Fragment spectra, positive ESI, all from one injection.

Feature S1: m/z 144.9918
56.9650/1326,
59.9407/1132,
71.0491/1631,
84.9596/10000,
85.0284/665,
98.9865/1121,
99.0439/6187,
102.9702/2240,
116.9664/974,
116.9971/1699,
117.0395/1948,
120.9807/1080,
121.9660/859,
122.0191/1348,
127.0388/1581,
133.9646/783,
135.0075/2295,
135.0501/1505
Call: Mass differences fit CO to 116.9971, CH2O2 to 98.9865. RT 72 s.

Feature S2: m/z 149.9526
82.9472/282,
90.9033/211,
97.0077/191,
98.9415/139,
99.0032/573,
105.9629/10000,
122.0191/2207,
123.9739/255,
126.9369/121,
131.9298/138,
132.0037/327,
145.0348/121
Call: Likely inorganic or metal-containing ion. (p = 0.80). RT 72 s.

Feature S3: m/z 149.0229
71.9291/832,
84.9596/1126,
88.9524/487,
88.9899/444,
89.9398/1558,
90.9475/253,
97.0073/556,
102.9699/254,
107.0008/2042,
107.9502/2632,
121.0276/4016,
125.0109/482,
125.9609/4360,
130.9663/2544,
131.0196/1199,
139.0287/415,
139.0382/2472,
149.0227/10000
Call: Tentative composition C8H5O3+. RT 73 s.

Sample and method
Organism: Homo sapiens
Preparation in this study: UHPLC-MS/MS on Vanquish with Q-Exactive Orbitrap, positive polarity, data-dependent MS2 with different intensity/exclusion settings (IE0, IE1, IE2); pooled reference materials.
Run details: material: serum; method: LC-MS/MS positive, data-dependent MS2 setting IE2
Dataset: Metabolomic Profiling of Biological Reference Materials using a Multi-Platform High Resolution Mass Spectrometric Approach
